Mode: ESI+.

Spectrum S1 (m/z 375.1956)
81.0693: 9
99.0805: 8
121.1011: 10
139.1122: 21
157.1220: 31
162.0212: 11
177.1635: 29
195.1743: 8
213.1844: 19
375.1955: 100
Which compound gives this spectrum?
Tentative formulas, best first: C17H31N2O5S+ (88% of fragment height). Small ions: 139.1122 C9H15O+, 121.1011 C9H13+, 81.0693 C6H9+. tR 1.4 min.

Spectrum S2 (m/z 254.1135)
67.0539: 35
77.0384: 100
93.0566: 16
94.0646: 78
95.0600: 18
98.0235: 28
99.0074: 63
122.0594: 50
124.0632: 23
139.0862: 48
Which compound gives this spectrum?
Likely formula C11H15N3O4 ([M+H]+, ion C11H16N3O4+). Likely class: Pyridines and derivatives. Confidence 0.89. tR 0.7 min.
Peak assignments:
  67.0539: C5H7+ loss of C6H9N3O4
  77.0384: C6H5+ loss of C5H11N3O4
  93.0566: C6H7N+•
  94.0646: C6H8N+ loss of C5H8N2O4
  95.0600: C5H7N2+ loss of C6H9NO4
  98.0235: C4H4NO2+ loss of C7H12N2O2
  99.0074: C4H3O3+ loss of C7H13N3O
  122.0594: C7H8NO+ loss of C4H8N2O3
  124.0632: C6H8N2O+•
  139.0862: C7H11N2O+ loss of C4H5NO3
Possible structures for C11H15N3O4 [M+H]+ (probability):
  Pyricarbate, CNC(=O)OCc1cccc(COC(=O)NC)n1, p=47%
  none of these, p=53%

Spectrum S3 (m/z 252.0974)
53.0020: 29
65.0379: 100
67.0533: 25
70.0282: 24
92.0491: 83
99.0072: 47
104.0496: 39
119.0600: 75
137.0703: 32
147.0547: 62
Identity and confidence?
Likely formula C11H13N3O4 ([M+H]+, ion C11H14N3O4+). Confidence 0.87. tR 0.8 min.
Peak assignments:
  53.0020: C3HO+ loss of C8H13N3O3
  65.0379: C5H5+ loss of C6H9N3O4
  67.0533: C5H7+ loss of C6H7N3O4
  70.0282: C3H4NO+ loss of C8H10N2O3
  92.0491: C6H6N+ loss of C5H8N2O4
  99.0072: C4H3O3+ loss of C7H11N3O
  104.0496: C7H6N+ loss of C4H8N2O4
  119.0600: C7H7N2+ loss of C4H7NO4
  137.0703: C7H9N2O+ loss of C4H5NO3
  147.0547: C8H7N2O+ loss of C3H7NO3

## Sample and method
Source: Thapsia garganica
Preparation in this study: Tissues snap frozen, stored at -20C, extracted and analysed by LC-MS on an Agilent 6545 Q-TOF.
Data set: Thapsia Chemical Defense
